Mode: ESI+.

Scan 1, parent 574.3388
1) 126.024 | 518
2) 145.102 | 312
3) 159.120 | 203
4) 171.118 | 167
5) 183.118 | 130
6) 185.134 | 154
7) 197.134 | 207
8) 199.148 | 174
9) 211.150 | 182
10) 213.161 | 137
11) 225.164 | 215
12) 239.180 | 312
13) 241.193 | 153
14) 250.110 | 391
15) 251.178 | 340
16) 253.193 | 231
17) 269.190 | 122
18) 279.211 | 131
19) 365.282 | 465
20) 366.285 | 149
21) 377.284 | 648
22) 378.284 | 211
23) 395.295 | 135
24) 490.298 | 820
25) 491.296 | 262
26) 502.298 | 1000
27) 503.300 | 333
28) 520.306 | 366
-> Likely CC(CCC(O)C(C)C(=O)NCCS(=O)(=O)O)C1CCC2C3C(O)CC4CC(O)CCC4(C)C3CC(O)C12C or a close isomer (C29H51NO8S, [M+H]+). Likely class: Steroids and steroid derivatives. This scan alone may not settle the call. Estimated probability 0.83. RT 3.8 min.
Possible structures for C29H51NO8S [M+H]+ (probability): CC(CCC(O)C(C)C(=O)NCCS(=O)(=O)O)C1CCC2C3C(O)CC4CC(O)CCC4(C)C3CC(O)C12C (24%) | other (76%)
Annotated peaks: 145.102 = C11H13+ | 159.120 = C9H19S+ | 171.118 = C13H15+ | 183.118 = C14H15+ | 185.134 = C14H17+ | 197.134 = C15H17+ | 199.148 = C15H19+ | 211.150 = C16H19+ | 225.164 = C17H21+ | 239.180 = C18H23+ | 250.110 = C10H20NO4S+ | 251.178 = C19H23+ | 269.190 = C19H25O+ | 279.211 = C21H27+ | 365.282 = C26H37O+ | 377.284 = C27H37O+ (loss of C2H15NO7S) | 490.298 = C28H44NO4S+ (loss of CH8O4) | 502.298 = C29H44NO4S+ (loss of H8O4)

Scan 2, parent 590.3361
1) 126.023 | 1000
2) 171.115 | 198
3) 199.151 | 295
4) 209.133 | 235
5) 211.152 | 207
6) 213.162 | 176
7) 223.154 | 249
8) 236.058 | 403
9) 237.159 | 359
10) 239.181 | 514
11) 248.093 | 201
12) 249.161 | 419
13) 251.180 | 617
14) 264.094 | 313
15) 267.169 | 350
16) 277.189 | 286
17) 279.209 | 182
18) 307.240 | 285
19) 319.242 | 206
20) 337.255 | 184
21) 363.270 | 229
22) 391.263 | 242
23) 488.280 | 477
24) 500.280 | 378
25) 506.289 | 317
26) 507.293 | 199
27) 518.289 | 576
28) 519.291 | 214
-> Ion C29H52NO9S+, likely [M+H]+ of C29H51NO9S; structure open. Estimated probability 0.72. RT 3.3 min.
Annotated peaks: 126.023 = C2H8NO3S+ | 199.151 = C12H23S+ | 209.133 = C16H17+ | 211.152 = C13H23S+ | 236.058 = C8H14NO5S+ | 248.093 = C13H14NO4+ | 251.180 = C19H23+ | 307.240 = C23H31+ | 319.242 = C24H31+ | 337.255 = C21H37OS+ | 391.263 = C27H35O2+ (loss of C2H17NO7S) | 507.293 = C28H43O8+ (loss of CH9NOS)

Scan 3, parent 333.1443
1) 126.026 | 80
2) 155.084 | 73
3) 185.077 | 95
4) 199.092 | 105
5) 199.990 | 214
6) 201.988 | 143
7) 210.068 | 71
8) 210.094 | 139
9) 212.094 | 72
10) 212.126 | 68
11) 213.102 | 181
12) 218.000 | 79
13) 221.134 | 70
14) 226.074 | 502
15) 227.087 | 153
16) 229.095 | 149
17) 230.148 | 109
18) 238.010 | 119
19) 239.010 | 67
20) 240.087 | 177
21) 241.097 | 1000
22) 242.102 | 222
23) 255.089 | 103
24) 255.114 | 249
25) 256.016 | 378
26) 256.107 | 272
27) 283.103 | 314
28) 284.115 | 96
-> Best ion formula, uncertain: C17H21N2O5+. Another ion of the same compound would help confirm this. Estimated probability 0.77. RT 3.8 min.
Annotated peaks: 155.084 = C12H11+ (loss of C5H10N2O5) | 213.102 = C13H13N2O+ (loss of C4H8O4) | 240.087 = C11H14NO5+ (loss of C6H7N) | 241.097 = C14H13N2O2+ (loss of C3H8O3) | 255.114 = C15H15N2O2+ (loss of C2H6O3)

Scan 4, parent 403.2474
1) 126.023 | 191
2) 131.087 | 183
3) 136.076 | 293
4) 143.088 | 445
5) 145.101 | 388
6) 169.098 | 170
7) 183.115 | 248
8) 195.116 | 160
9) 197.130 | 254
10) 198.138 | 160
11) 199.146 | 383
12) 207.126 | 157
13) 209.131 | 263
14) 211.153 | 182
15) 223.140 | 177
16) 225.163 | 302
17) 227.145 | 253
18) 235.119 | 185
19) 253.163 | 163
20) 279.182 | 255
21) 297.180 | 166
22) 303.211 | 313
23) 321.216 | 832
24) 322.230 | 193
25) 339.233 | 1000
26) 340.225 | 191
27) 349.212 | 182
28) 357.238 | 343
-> Ion C24H35O5+, likely [M+H]+ of C24H34O5; structure open. Much of the strong signal is not assigned to this ion. RT 3.7 min.

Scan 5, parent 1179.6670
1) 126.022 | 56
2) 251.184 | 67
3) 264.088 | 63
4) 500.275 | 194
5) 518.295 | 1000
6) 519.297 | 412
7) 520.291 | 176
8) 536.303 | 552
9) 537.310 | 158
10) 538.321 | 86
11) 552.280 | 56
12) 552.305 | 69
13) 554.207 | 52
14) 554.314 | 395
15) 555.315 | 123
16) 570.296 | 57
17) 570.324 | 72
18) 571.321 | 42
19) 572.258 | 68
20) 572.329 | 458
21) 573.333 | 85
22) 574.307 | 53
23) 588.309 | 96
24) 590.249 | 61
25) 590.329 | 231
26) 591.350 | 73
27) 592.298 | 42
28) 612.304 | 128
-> Best ion formula, uncertain: C58H103N2O18S2+. Another ion of the same compound would help confirm this. Much of the strong signal is not assigned to this ion. RT 3.8 min.

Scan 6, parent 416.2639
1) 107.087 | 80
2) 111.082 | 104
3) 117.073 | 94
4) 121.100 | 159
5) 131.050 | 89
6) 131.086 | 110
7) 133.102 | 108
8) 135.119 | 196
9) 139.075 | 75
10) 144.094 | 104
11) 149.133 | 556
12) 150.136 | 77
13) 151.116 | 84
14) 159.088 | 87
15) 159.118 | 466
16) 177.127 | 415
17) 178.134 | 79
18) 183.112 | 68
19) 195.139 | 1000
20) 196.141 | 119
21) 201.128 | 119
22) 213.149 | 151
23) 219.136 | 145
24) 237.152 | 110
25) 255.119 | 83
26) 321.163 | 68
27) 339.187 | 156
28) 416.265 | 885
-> Fragments with one fitting formula: 149.133 C11H17+, 133.102 C10H13+, 131.086 C10H11+. No formula scored well. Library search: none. RT 3.9 min.

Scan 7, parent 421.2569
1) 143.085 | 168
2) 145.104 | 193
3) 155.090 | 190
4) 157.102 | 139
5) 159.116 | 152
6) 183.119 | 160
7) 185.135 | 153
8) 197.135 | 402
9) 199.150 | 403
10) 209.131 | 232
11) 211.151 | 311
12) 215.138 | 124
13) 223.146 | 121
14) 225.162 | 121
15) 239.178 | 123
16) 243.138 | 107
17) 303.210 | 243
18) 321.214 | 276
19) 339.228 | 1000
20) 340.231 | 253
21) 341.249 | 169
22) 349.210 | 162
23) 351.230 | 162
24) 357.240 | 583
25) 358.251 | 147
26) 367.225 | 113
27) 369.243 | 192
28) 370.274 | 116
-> Best ion formula, uncertain: C24H37O6+. Much of the strong signal is not assigned to this ion. RT 3.7 min.

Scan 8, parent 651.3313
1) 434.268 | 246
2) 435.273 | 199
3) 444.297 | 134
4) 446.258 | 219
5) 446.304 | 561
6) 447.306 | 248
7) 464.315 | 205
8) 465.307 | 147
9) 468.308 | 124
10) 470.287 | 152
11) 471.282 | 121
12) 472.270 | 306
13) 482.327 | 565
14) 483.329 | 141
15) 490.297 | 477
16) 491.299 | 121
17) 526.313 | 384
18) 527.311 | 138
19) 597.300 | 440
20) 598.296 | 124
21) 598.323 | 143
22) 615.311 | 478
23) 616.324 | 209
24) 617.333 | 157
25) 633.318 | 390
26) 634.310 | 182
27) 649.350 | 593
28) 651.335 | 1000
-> Mass differences fit NH3 to 634.310, 2 H2O to 615.311, 3 H2O to 597.300. No formula scored well. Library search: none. RT 3.5 min.

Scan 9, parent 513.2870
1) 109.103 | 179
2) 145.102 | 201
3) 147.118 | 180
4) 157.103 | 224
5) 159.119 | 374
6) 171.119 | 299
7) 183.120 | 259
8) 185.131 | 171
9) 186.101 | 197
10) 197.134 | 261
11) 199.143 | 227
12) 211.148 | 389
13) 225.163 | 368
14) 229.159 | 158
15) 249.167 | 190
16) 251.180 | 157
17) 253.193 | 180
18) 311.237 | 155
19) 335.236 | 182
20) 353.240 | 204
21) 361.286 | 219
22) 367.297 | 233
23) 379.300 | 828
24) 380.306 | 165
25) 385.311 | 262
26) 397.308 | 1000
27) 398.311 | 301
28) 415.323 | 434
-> Composition C27H45O7S+; not identified further. This scan alone may not settle the call. RT 3.7 min.

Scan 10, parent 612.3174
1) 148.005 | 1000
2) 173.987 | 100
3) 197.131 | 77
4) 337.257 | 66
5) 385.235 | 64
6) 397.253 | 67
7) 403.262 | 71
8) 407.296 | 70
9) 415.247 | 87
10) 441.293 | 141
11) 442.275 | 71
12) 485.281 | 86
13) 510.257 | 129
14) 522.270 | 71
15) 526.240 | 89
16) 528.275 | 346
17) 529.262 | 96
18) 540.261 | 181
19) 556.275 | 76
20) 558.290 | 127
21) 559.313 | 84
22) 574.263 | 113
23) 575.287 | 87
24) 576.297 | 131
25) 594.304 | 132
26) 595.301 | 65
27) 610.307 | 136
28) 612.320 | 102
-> Mass differences fit 2 H2O to 576.297, 3 H2O to 558.290. Candidate ion formulas, none certain: C29H51NNaO9S+, score 0.08. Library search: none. RT 3.5 min.

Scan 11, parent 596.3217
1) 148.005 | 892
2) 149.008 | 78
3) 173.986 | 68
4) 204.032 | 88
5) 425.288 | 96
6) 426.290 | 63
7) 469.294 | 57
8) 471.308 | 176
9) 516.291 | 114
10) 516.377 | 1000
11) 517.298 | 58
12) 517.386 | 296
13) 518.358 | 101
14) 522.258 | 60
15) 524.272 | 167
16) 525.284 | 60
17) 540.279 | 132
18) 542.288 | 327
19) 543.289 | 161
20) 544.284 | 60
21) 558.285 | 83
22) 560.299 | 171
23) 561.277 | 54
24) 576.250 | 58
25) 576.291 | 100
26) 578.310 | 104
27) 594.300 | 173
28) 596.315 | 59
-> Composition C29H51NNaO8S+; not identified further. RT 4.1 min.

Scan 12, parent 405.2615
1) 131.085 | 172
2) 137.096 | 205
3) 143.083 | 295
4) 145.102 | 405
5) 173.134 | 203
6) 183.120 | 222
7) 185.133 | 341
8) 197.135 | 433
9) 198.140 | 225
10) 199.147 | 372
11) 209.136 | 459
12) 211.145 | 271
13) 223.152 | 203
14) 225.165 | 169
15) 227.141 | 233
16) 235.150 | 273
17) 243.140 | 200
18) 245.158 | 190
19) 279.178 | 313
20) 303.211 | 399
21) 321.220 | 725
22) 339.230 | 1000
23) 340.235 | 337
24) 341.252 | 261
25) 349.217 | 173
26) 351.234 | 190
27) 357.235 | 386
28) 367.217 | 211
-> Best ion formula, uncertain: C24H37O5+. Much of the strong signal is not assigned to this ion. RT 3.7 min.

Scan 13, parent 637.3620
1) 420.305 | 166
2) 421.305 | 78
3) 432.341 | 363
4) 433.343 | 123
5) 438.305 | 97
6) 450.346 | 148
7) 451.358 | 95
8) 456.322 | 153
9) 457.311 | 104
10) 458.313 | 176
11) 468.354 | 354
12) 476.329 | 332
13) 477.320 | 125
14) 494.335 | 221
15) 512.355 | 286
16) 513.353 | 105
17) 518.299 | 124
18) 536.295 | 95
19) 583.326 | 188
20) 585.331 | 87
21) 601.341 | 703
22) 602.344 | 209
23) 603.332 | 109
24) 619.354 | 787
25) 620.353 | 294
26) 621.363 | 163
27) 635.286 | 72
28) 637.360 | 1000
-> Mass differences fit H2O to 619.354, 2 H2O to 601.341. No formula scored well. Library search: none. RT 3.9 min.

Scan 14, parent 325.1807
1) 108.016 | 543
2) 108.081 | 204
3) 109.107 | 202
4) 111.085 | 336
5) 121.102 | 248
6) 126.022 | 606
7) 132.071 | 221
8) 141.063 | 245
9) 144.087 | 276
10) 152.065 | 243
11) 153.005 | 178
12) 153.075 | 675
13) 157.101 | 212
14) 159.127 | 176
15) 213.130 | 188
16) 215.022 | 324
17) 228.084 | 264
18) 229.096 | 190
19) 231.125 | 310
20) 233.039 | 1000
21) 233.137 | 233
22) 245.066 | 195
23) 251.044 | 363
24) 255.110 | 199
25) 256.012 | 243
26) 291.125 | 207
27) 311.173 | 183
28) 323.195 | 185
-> Fragments with one fitting formula: 121.102 C9H13+. No formula scored well. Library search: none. RT 3.6 min.

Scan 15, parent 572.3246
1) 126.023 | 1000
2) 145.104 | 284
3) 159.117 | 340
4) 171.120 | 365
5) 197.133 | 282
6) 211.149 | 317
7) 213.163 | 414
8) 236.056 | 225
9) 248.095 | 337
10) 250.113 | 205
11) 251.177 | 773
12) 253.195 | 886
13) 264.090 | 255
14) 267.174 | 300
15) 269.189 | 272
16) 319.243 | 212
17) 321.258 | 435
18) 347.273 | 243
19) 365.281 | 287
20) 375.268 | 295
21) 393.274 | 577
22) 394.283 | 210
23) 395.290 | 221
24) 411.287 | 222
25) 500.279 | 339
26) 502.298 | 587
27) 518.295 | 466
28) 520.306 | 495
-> Best ion formula, uncertain: C29H50NO8S+. This scan alone may not settle the call. Estimated probability 0.80. RT 3.9 min.
Annotated peaks: 126.023 = C2H8NO3S+ | 145.104 = C8H17S+ | 159.117 = C12H15+ | 171.120 = C10H19S+ | 197.133 = C15H17+ | 211.149 = C16H19+ | 213.163 = C16H21+ | 236.056 = C11H10NO5+ | 248.095 = C10H18NO4S+ | 250.113 = C10H20NO4S+ | 253.195 = C19H25+ | 264.090 = C10H18NO5S+ | 267.174 = C19H23O+ | 269.189 = C19H25O+ | 347.273 = C26H35+ | 375.268 = C27H35O+ (loss of C2H15NO7S) | 394.283 = C19H40NO7+ (loss of C10H10OS) | 411.287 = C27H39O3+ (loss of C2H11NO5S) | 518.295 = C29H44NO5S+ (loss of 3 H2O)

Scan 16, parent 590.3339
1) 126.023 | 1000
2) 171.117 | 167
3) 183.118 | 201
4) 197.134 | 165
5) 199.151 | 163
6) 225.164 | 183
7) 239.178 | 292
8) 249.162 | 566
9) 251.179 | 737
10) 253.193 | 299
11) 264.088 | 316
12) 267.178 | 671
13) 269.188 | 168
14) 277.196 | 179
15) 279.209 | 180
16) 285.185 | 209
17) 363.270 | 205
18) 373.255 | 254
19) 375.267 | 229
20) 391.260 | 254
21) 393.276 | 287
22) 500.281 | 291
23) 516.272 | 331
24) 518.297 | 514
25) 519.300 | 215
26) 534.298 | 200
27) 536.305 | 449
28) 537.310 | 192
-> Ion C29H52NO9S+, likely [M+H]+ of C29H51NO9S; structure open. This scan alone may not settle the call. Estimated probability 0.90. RT 3.9 min.
Annotated peaks: 126.023 = C2H8NO3S+ | 171.117 = C13H15+ | 183.118 = C14H15+ | 199.151 = C12H23S+ | 225.164 = C17H21+ | 239.178 = C18H23+ | 249.162 = C19H21+ | 251.179 = C19H23+ | 267.178 = C16H27OS+ | 269.188 = C19H25O+ | 277.196 = C21H25+ | 279.209 = C21H27+ | 285.185 = C19H25O2+ | 375.267 = C27H35O+ | 391.260 = C27H35O2+ (loss of C2H17NO7S) | 518.297 = C29H44NO5S+ (loss of H8O4) | 536.305 = C29H46NO6S+ (loss of 3 H2O)

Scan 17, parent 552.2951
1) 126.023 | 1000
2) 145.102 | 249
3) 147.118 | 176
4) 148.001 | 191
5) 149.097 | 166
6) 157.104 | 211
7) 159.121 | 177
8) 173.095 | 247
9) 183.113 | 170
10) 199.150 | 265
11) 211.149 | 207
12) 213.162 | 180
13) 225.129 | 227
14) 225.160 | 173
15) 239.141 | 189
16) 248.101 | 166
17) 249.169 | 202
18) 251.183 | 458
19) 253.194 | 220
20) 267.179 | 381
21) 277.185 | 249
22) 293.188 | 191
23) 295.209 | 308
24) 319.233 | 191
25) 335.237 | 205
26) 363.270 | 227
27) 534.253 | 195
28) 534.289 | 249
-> Mass differences fit H2O to 534.289. Fragments with one fitting formula: 147.118 C11H15+, 145.102 C11H13+. Candidate ion formulas, none certain: C29H46NO7S+, score 0.12. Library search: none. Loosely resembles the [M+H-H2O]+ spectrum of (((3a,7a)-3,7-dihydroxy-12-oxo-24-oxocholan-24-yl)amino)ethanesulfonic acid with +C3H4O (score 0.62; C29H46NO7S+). RT 3.8 min.

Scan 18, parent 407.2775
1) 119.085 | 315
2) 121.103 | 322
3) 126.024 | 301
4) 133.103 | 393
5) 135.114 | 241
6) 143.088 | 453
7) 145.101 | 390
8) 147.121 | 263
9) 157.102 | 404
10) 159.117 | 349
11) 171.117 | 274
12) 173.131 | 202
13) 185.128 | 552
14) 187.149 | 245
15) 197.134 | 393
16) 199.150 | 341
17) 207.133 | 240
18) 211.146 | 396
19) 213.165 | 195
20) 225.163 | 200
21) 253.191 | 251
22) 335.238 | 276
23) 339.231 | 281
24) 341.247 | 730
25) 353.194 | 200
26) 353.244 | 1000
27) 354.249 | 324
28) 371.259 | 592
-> Ion C24H39O5+, likely [M+H]+ of C24H38O5; structure open. RT 3.7 min.

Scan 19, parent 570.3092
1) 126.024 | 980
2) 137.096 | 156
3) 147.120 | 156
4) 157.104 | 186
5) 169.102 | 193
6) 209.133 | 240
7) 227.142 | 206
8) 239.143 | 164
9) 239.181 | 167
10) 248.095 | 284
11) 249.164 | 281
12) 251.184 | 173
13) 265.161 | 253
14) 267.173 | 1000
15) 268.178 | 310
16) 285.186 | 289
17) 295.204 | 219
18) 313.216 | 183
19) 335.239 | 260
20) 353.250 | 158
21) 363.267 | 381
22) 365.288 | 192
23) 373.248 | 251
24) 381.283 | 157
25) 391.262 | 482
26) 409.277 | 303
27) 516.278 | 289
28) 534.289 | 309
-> Best ion formula, uncertain: C29H48NO8S+. Estimated probability 0.87. RT 3.6 min.
Annotated peaks: 137.096 = C9H13O+ | 147.120 = C8H19S+ | 157.104 = C9H17S+ | 169.102 = C13H13+ | 209.133 = C16H17+ | 227.142 = C16H19O+ | 239.143 = C17H19O+ | 248.095 = C10H18NO4S+ | 249.164 = C19H21+ | 267.173 = C19H23O+ | 285.186 = C19H25O2+ | 295.204 = C21H27O+ | 313.216 = C21H29O2+ | 335.239 = C21H35OS+ | 363.267 = C26H35O+ | 391.262 = C27H35O2+ (loss of C2H13NO6S) | 516.278 = C29H42NO5S+ (loss of 3 H2O) | 534.289 = C29H44NO6S+ (loss of 2 H2O)

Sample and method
Source given for the study: animalia
Instrument: maXis
Preparation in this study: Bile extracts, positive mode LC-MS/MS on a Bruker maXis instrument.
Material: bile
Method: positive mode LC-MS/MS, maXis
Dataset: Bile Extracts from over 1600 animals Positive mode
Keywords: Bile Acids, Animals, Bile Salts
MassIVE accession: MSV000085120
